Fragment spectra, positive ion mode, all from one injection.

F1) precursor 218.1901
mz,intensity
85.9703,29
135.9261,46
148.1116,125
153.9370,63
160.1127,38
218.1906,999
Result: Likely formula C15H23N ([M+H]+, ion C15H24N+). Retention time: 9.8 min.
Peak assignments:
- 148.1116 C10H14N+ loss of C5H10
- 160.1127 C11H14N+ loss of C4H10
- 218.1906 precursor
Structure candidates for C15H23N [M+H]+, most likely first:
- 3,5,5,8,8-pentamethyl-6,7-dihydronaphthalen-2-amine, Cc1cc2c(cc1N)C(C)(C)CCC2(C)C: 0.41
- Myrmicarin 217, CCCc1c(CC)c2n3c1CCC3CCC2: 0.05
- not listed: 0.54

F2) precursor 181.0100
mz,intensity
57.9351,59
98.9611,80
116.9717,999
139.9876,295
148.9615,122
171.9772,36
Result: Reads as inorganic or metal-containing ion. Retention time: 9.8 min.

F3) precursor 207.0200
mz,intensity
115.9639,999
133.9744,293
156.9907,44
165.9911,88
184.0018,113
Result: Reads as inorganic or metal-containing ion. This scan alone may not settle the call. Retention time: 9.8 min.

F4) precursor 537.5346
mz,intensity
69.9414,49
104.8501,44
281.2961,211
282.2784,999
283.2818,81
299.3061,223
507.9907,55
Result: Tentatively N-[2-(hexadecanoylamino)ethyl]hexadecanamide, CCCCCCCCCCCCCCCC(=O)NCCNC(=O)CCCCCCCCCCCCCCC or a related isomer (C34H68N2O2, [M+H]+). Class: Fatty Acyls. Retention time: 9.9 min.
Peak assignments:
- 282.2784 C18H36NO+
- 299.3061 C18H39N2O+
Structure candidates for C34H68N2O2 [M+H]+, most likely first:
- N-[2-(hexadecanoylamino)ethyl]hexadecanamide, CCCCCCCCCCCCCCCC(=O)NCCNC(=O)CCCCCCCCCCCCCCC: 0.68
- not listed: 0.32

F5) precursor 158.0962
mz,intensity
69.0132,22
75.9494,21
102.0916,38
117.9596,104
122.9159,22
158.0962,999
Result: Reads as inorganic or metal-containing ion. This scan alone may not settle the call. Retention time: 9.9 min.

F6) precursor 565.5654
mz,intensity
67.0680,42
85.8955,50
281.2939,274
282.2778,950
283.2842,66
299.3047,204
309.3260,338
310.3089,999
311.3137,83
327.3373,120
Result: Likely N-[2-(hexadecanoylamino)ethyl]octadecanamide, CCCCCCCCCCCCCCCCCC(=O)NCCNC(=O)CCCCCCCCCCCCCCC or a close isomer (C36H72N2O2, [M+H]+). Class: Fatty Acyls. Retention time: 9.9 min.
Peak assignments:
- 281.2939 C18H37N2+
- 282.2778 C18H36NO+
- 299.3047 C18H39N2O+
- 309.3260 C20H41N2+
- 310.3089 C20H40NO+
- 327.3373 C20H43N2O+
Structure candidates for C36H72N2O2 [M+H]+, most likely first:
- N-[2-(hexadecanoylamino)ethyl]octadecanamide, CCCCCCCCCCCCCCCCCC(=O)NCCNC(=O)CCCCCCCCCCCCCCC: 0.73
- not listed: 0.27

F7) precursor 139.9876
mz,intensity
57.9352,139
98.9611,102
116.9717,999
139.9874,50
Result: Reads as inorganic or metal-containing ion. Retention time: 10.0 min.

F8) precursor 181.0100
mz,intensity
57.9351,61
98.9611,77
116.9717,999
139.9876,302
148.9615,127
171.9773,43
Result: Reads as inorganic or metal-containing ion. Retention time: 10.0 min.

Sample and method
Organism or sample type: Rattus
Acquired on: Q Exactive
Preparation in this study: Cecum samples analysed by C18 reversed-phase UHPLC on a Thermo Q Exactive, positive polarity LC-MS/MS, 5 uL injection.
Material: cecum
Method: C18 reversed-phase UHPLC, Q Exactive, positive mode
Study: SEED - Rat Cecum
Accession: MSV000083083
